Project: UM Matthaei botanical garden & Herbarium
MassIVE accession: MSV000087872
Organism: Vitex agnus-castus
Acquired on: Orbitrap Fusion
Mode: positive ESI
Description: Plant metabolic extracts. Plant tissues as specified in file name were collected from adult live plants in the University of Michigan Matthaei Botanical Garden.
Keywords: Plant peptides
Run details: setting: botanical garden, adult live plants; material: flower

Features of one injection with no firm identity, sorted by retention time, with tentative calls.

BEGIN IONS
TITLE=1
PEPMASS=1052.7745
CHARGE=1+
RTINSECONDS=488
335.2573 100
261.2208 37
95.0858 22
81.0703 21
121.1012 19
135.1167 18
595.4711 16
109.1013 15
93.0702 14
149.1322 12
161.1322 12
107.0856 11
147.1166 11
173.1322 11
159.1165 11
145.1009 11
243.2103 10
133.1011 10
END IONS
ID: Small ions: 173.1322 C13H17+, 161.1322 C12H17+, 159.1165 C12H15+, 149.1322 C11H17+, 147.1166 C11H15+, 145.1009 C11H13+, 135.1167 C10H15+, 133.1011 C10H13+, 121.1012 C9H13+, 109.1013 C8H13+, 107.0856 C8H11+, 95.0858 C7H11+, 93.0702 C7H9+, 81.0703 C6H9+.

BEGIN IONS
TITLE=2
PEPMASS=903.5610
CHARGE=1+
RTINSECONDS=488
625.2644 100 C35H37N4O7+
537.2488 42 C32H33N4O4+
538.2570 42
565.2437 40 C33H33N4O5+
903.5545 39 C55H75N4O7+ (precursor)
607.2541 31 C35H35N4O6+
885.5486 18 C55H73N4O6+
503.2434 17
581.2761 17 C34H37N4O5+
624.2549 11 C35H36N4O7+•
547.2326 10 C33H31N4O4+
606.2468 10 C37H36NO7+
521.2554 10
593.2362 6
597.2701 4 C34H37N4O6+
END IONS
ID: [M+H]+ of C55H74N4O7; a weak lead is C=Cc1c(C)c2cc3nc(c4c5nc(cc6[nH]c(cc1[nH]2)c(C)c6CC)C(C)=C5C(=O)OC4(O)C(=O)OC)C(CCC(=O)OCC=C(C)CCCC(C)CCCC(C)CCCC(C)C)C3C or something close to it. Estimated probability 0.63.
Candidates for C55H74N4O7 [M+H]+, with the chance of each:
  C=Cc1c(C)c2cc3nc(c4c5nc(cc6[nH]c(cc1[nH]2)c(C)c6CC)C(C)=C5C(=O)OC4(O)C(=O)OC)C(CCC(=O)OCC=C(C)CCCC(C)CCCC(C)CCCC(C)C)C3C: 63%
  other: 37%

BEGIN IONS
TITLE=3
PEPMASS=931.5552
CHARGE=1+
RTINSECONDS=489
653.2593 100 C36H37N4O8+
565.2435 62 C33H33N4O5+
621.2331 55 C35H33N4O7+
566.2515 52
593.2390 41 C34H33N4O6+
899.5298 29 C55H71N4O7+
517.2222 25
535.2324 13
620.2243 12 C35H32N4O7+•
579.2222 10 C33H31N4O6+
625.2652 10 C35H37N4O7+
635.2512 10 C36H35N4O7+
561.2129 10 C33H29N4O5+
594.2435 7
903.5651 7 C55H75N4O7+
872.5417 6
END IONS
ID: Ion formula probably C56H75N4O8+. Estimated probability 0.54.
Candidates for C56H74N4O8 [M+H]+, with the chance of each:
  C=CC1=C(C)C2=NC1=CC1=NC(=C(CC)C1=CO)C=C1N=C3C(=C1C)C(=O)OC(OC)(C(=O)OC)C3=C1NC(=C2)C(C)C1CCC(=O)OCC=C(C)CCCC(C)CCCC(C)CCCC(C)C: 16%
  C=CC1=C(C)C2=NC1=CC1=NC(=C(CC)C1=CO)C=C1N=C(C(C(=O)OC)=C1C)C(C(=O)C(=O)OC)=C1NC(=C2)C(C)C1CCC(=O)OCC=C(C)CCCC(C)CCCC(C)CCCC(C)C: 13%
  other: 71%

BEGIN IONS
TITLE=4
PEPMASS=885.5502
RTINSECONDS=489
607.2538 100 C35H35N4O6+
885.5499 72 C55H73N4O6+ (precursor)
547.2328 69 C33H31N4O4+
606.2458 22 C35H34N4O6+•
857.5544 12 C54H73N4O5+
579.2593 9 C34H35N4O5+
455.3471 5 C25H47N2O5+
453.3336 5 C25H45N2O5+
END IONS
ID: [M+H]+ of C55H72N4O6; a weak lead is Pheophytin-b, C=Cc1c(C)c2cc3nc(c4c5[nH]c(cc6nc(cc1[nH]2)C(C=O)=C6CC)c(C)c5C(=O)C4C(=O)OC)C(CCC(=O)OCC=C(C)CCCC(C)CCCC(C)CCCC(C)C)C3C or something close to it. Class: Tetrapyrroles and derivatives. This scan alone may not settle the call. Estimated probability 0.57.
Candidates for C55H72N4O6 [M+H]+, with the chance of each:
  Pheophytin-b, C=Cc1c(C)c2cc3nc(c4c5[nH]c(cc6nc(cc1[nH]2)C(C=O)=C6CC)c(C)c5C(=O)C4C(=O)OC)C(CCC(=O)OCC=C(C)CCCC(C)CCCC(C)CCCC(C)C)C3C: 57%
  other: 43%

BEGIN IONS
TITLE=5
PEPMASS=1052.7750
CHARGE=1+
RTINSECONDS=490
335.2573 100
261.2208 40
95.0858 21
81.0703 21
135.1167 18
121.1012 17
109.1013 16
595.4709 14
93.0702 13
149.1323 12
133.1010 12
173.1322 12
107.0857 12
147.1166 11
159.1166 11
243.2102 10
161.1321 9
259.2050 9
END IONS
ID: Small ions: 173.1322 C13H17+, 161.1321 C12H17+, 159.1166 C12H15+, 149.1323 C11H17+, 147.1166 C11H15+, 135.1167 C10H15+, 133.1010 C10H13+, 121.1012 C9H13+, 109.1013 C8H13+, 107.0857 C8H11+, 95.0858 C7H11+, 93.0702 C7H9+, 81.0703 C6H9+.

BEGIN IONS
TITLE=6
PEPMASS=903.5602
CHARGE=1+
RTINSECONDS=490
625.2645 100 C35H37N4O7+
565.2440 39 C33H33N4O5+
538.2567 38
903.5558 38 C55H75N4O7+ (precursor)
537.2491 36 C32H33N4O4+
607.2538 32 C35H35N4O6+
503.2430 17
885.5491 16 C55H73N4O6+
581.2751 15 C34H37N4O5+
606.2458 11 C37H36NO7+
624.2570 11 C35H36N4O7+•
521.2545 10
547.2302 9
593.2369 7 C34H33N4O6+
597.2688 6 C34H37N4O6+
END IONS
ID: [M+H]+ of C55H74N4O7; a weak lead is C=Cc1c(C)c2cc3nc(c4c5nc(cc6[nH]c(cc1[nH]2)c(C)c6CC)C(C)=C5C(=O)OC4(O)C(=O)OC)C(CCC(=O)OCC=C(C)CCCC(C)CCCC(C)CCCC(C)C)C3C or something close to it. Estimated probability 0.63.
Candidates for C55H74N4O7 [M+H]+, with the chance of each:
  C=Cc1c(C)c2cc3nc(c4c5nc(cc6[nH]c(cc1[nH]2)c(C)c6CC)C(C)=C5C(=O)OC4(O)C(=O)OC)C(CCC(=O)OCC=C(C)CCCC(C)CCCC(C)CCCC(C)C)C3C: 63%
  other: 37%

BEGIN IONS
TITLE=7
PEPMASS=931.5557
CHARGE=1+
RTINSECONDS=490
653.2590 100 C36H37N4O8+
565.2436 63 C33H33N4O5+
621.2328 54 C35H33N4O7+
566.2519 53
593.2385 38 C34H33N4O6+
899.5283 31 C55H71N4O7+
517.2227 23
620.2239 13 C35H32N4O7+•
561.2123 12 C33H29N4O5+
535.2338 12
579.2221 12 C33H31N4O6+
625.2639 10 C35H37N4O7+
635.2512 10 C36H35N4O7+
594.2440 7
872.5375 6
903.5585 5
END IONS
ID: Ion formula probably C56H75N4O8+. Estimated probability 0.54.
Candidates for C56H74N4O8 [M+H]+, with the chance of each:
  C=CC1=C(C)C2=NC1=CC1=NC(=C(CC)C1=CO)C=C1N=C3C(=C1C)C(=O)OC(OC)(C(=O)OC)C3=C1NC(=C2)C(C)C1CCC(=O)OCC=C(C)CCCC(C)CCCC(C)CCCC(C)C: 16%
  C=CC1=C(C)C2=NC1=CC1=NC(=C(CC)C1=CO)C=C1N=C(C(C(=O)OC)=C1C)C(C(=O)C(=O)OC)=C1NC(=C2)C(C)C1CCC(=O)OCC=C(C)CCCC(C)CCCC(C)CCCC(C)C: 13%
  other: 71%

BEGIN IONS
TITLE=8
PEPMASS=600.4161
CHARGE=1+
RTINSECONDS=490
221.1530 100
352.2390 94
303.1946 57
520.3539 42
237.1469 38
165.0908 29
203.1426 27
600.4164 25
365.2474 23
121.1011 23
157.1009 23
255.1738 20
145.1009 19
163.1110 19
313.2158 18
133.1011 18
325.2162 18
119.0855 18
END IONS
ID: Small ions: 157.1009 C12H13+, 145.1009 C11H13+, 133.1011 C10H13+, 121.1011 C9H13+, 119.0855 C9H11+.
